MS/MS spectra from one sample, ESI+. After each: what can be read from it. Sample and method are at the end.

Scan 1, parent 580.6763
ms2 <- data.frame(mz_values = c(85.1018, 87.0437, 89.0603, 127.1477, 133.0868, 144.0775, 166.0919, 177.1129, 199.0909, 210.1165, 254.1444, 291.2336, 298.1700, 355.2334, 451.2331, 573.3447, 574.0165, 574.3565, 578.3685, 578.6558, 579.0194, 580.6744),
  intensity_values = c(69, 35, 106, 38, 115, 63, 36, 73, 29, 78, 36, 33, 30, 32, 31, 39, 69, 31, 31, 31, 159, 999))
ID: Fragments with one fitting formula: 133.0868 C6H13O3+, 127.1477 C9H19+, 89.0603 C4H9O2+, 87.0437 C4H7O2+, 85.1018 C6H13+. Possible markers: 133.0868 (polyethylene glycol unit), 89.0603 (polyethylene glycol unit). Eluted at 6.1 min.

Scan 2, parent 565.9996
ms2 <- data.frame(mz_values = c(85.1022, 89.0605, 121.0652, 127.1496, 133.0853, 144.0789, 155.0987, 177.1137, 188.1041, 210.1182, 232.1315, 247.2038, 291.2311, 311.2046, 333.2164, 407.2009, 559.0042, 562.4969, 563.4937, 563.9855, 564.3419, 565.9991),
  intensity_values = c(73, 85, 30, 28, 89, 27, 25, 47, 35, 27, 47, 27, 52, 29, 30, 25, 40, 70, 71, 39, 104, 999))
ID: Fragments with one fitting formula: 121.0652 C8H9O+, 89.0605 C4H9O2+, 85.1022 C6H13+. Possible markers: 89.0605 (polyethylene glycol unit). Eluted at 6.1 min.

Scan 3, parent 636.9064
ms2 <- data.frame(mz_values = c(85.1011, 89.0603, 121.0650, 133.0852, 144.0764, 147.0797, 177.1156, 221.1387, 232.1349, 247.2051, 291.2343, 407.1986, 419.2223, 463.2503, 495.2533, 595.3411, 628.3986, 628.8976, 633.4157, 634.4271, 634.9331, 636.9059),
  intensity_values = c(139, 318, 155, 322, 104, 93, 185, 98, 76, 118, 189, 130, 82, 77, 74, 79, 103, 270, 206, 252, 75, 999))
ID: Fragments with one fitting formula: 144.0764 C5H10N3O2+, 121.0650 C8H9O+, 89.0603 C4H9O2+, 85.1011 C6H13+. Possible markers: 89.0603 (polyethylene glycol unit). Eluted at 6.2 min.

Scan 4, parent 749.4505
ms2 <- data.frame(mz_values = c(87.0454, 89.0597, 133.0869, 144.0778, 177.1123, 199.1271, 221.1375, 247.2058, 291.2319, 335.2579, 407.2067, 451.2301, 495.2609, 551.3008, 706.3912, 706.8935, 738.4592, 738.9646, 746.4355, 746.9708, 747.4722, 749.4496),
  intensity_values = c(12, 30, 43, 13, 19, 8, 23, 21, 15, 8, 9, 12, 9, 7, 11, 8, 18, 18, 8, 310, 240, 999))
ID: Fragments with one fitting formula: 133.0869 C6H13O3+, 89.0597 C4H9O2+. Eluted at 6.1 min.

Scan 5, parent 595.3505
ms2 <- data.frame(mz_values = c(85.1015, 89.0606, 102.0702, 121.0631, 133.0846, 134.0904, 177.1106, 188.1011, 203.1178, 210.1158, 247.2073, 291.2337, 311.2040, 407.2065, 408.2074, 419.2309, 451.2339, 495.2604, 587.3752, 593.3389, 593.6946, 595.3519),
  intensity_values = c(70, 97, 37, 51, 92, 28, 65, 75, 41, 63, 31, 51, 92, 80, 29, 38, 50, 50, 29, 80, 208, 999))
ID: Fragments with one fitting formula: 89.0606 C4H9O2+, 85.1015 C6H13+. Possible markers: 89.0606 (polyethylene glycol unit). Eluted at 6.1 min.

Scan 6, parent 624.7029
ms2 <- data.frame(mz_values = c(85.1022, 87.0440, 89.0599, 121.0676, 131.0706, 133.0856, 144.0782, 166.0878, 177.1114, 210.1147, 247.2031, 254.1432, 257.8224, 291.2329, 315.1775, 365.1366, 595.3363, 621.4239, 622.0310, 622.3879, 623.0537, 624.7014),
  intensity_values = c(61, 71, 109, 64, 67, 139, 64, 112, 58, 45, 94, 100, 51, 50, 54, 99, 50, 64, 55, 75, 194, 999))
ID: Fragments with one fitting formula: 131.0706 C6H11O3+, 89.0599 C4H9O2+, 87.0440 C4H7O2+, 85.1022 C6H13+. Possible markers: 89.0599 (polyethylene glycol unit). Eluted at 6.0 min.

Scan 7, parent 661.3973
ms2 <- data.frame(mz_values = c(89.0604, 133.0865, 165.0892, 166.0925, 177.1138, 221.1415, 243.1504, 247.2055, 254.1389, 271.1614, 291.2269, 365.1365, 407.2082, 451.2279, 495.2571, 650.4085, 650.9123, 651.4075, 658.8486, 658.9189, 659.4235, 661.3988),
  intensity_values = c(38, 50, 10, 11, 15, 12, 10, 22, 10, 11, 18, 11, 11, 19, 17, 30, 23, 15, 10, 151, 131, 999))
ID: Fragments with one fitting formula: 133.0865 C6H13O3+, 89.0604 C4H9O2+. Possible markers: 133.0865 (polyethylene glycol unit), 89.0604 (polyethylene glycol unit). Eluted at 6.2 min.

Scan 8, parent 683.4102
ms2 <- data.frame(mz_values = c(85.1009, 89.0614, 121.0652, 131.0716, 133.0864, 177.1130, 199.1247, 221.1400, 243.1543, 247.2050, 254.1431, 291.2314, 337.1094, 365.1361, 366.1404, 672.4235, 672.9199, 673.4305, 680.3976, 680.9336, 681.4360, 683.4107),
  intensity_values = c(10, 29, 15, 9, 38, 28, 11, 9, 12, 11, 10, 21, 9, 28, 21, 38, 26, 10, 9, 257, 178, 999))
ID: Fragments with one fitting formula: 133.0864 C6H13O3+, 121.0652 C8H9O+. Eluted at 6.1 min.

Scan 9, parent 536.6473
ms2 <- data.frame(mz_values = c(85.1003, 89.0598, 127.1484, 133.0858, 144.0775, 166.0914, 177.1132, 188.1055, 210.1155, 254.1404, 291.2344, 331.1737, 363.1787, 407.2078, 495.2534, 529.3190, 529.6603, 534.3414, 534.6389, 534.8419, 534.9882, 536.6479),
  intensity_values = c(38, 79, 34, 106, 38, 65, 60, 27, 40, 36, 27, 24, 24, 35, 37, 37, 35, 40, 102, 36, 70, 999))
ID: Fragments with one fitting formula: 127.1484 C9H19+, 89.0598 C4H9O2+. Possible markers: 89.0598 (polyethylene glycol unit). Eluted at 6.1 min.

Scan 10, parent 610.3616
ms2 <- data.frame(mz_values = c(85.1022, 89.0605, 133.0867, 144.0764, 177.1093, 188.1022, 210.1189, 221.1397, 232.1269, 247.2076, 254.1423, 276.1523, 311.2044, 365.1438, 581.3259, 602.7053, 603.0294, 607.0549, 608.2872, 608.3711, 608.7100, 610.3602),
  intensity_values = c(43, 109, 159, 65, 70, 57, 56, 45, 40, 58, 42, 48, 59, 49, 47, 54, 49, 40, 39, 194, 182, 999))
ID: Fragments with one fitting formula: 144.0764 C5H10N3O2+, 133.0867 C6H13O3+, 89.0605 C4H9O2+. Possible markers: 133.0867 (polyethylene glycol unit), 89.0605 (polyethylene glycol unit). Eluted at 6.1 min.

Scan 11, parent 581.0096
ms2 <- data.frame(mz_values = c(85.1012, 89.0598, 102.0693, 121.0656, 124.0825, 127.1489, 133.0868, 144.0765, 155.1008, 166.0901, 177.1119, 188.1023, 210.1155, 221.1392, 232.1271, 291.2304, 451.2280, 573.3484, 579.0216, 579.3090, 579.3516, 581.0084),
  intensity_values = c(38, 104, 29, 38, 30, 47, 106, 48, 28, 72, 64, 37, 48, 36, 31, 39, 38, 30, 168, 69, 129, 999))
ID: Fragments with one fitting formula: 144.0765 C5H10N3O2+, 133.0868 C6H13O3+, 127.1489 C9H19+, 121.0656 C8H9O+, 89.0598 C4H9O2+, 85.1012 C6H13+. Possible markers: 133.0868 (polyethylene glycol unit), 89.0598 (polyethylene glycol unit). Eluted at 6.1 min.

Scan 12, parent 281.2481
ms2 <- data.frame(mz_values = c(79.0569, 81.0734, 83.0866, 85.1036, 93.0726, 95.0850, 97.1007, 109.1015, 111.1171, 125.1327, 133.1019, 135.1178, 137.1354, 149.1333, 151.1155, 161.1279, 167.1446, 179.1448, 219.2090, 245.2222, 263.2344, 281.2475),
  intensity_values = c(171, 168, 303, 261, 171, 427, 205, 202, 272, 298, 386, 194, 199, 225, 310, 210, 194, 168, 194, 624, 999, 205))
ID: Composition C18H33O2+; not identified further. Eluted at 6.0 min.

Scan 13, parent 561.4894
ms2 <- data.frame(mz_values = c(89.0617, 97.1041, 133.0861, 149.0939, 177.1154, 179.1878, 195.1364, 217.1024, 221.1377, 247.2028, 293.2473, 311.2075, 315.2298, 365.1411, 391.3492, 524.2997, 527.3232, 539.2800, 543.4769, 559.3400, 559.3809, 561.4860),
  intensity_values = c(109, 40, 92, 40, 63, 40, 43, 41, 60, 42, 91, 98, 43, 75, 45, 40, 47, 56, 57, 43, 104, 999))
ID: Ion formula probably C36H65O4+. A better scan would help confirm this. Eluted at 6.0 min.

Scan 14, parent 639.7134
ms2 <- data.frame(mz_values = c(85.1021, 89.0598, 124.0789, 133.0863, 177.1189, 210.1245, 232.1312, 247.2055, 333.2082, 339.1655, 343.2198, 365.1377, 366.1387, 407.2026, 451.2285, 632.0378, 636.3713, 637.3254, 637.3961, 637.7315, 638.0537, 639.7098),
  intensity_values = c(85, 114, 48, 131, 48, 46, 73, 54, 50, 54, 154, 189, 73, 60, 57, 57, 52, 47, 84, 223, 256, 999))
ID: Fragments with one fitting formula: 133.0863 C6H13O3+, 89.0598 C4H9O2+, 85.1021 C6H13+. Possible markers: 133.0863 (polyethylene glycol unit), 89.0598 (polyethylene glycol unit). Eluted at 6.0 min.

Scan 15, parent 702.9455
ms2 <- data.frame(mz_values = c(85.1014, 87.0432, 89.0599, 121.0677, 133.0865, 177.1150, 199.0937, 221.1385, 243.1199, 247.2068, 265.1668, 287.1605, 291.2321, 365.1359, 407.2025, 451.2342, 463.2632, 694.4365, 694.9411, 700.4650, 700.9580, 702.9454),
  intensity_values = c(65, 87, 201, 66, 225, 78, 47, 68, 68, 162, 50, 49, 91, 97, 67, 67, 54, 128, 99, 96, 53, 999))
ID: Fragments with one fitting formula: 133.0865 C6H13O3+, 89.0599 C4H9O2+, 85.1014 C6H13+. Possible markers: 133.0865 (polyethylene glycol unit), 89.0599 (polyethylene glycol unit). Eluted at 6.1 min.

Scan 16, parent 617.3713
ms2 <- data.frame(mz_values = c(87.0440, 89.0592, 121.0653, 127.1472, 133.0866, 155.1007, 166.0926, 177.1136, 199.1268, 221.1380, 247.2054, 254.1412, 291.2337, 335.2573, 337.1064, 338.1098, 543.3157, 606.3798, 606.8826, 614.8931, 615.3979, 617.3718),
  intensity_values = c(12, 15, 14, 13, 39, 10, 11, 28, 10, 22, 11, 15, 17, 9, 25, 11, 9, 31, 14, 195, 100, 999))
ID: Fragments with one fitting formula: 133.0866 C6H13O3+, 121.0653 C8H9O+, 89.0592 C4H9O2+, 87.0440 C4H7O2+. Possible markers: 133.0866 (polyethylene glycol unit). Eluted at 6.2 min.

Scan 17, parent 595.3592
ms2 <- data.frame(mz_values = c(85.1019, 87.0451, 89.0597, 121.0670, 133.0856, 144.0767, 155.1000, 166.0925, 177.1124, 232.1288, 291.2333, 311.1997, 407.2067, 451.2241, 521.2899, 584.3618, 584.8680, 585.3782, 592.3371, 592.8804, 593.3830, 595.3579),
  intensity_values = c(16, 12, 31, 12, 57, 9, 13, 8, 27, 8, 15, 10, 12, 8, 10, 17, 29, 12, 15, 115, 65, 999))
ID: Fragments with one fitting formula: 144.0767 C5H10N3O2+, 89.0597 C4H9O2+, 87.0451 C4H7O2+, 85.1019 C6H13+. Possible markers: 89.0597 (polyethylene glycol unit). Eluted at 6.2 min.

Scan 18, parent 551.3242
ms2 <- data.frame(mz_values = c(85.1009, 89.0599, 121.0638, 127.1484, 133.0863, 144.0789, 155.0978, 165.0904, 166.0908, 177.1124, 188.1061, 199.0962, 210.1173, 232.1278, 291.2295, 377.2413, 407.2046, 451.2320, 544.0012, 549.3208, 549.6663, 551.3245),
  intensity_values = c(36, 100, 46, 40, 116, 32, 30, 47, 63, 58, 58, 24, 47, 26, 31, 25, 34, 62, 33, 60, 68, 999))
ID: Fragments with one fitting formula: 133.0863 C6H13O3+, 127.1484 C9H19+, 89.0599 C4H9O2+, 85.1009 C6H13+. Possible markers: 133.0863 (polyethylene glycol unit), 89.0599 (polyethylene glycol unit). Eluted at 6.1 min.

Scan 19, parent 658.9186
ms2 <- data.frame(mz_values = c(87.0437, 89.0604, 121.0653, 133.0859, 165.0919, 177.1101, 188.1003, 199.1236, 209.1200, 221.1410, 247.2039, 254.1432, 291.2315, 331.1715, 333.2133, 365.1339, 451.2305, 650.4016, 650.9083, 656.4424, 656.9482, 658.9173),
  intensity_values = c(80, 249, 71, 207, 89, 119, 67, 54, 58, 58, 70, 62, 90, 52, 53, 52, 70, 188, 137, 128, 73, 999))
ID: Fragments with one fitting formula: 165.0919 C10H13O2+, 121.0653 C8H9O+, 89.0604 C4H9O2+, 87.0437 C4H7O2+. Possible markers: 89.0604 (polyethylene glycol unit). Eluted at 6.2 min.

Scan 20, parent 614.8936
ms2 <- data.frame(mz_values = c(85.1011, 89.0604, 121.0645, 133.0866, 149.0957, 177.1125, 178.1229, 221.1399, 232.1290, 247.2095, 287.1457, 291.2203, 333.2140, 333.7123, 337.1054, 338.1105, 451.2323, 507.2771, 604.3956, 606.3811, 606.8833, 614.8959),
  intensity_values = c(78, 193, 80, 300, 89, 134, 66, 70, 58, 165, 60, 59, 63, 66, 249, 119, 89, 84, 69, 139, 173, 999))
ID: Fragments with one fitting formula: 133.0866 C6H13O3+, 89.0604 C4H9O2+, 85.1011 C6H13+. Possible markers: 133.0866 (polyethylene glycol unit), 89.0604 (polyethylene glycol unit). Eluted at 6.2 min.

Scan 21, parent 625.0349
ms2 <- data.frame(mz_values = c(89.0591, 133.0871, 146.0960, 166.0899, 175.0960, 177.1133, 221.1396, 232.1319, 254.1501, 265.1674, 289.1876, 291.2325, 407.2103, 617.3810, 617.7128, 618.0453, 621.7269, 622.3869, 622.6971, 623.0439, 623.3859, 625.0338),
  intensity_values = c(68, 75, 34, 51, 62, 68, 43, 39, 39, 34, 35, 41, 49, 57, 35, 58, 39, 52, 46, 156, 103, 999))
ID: Fragments with one fitting formula: 146.0960 C10H12N+, 89.0591 C4H9O2+. Possible markers: 89.0591 (polyethylene glycol unit). Eluted at 6.1 min.

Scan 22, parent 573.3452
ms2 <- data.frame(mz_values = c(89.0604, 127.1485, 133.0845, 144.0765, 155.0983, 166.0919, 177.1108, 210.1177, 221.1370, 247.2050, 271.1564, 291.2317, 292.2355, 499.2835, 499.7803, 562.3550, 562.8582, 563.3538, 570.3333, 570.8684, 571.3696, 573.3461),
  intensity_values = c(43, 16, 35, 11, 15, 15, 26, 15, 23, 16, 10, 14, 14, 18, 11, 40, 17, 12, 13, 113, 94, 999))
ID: Fragments with one fitting formula: 144.0765 C5H10N3O2+, 127.1485 C9H19+, 89.0604 C4H9O2+. Possible markers: 89.0604 (polyethylene glycol unit). Eluted at 6.2 min.

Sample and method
Source: Homo sapiens
Instrument: maXis
Study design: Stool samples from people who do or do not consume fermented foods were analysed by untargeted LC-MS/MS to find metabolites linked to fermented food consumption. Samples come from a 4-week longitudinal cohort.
Material: feces
Project: Danone fermentation study
Tags: fecal, fermentation, fermented foods
MassIVE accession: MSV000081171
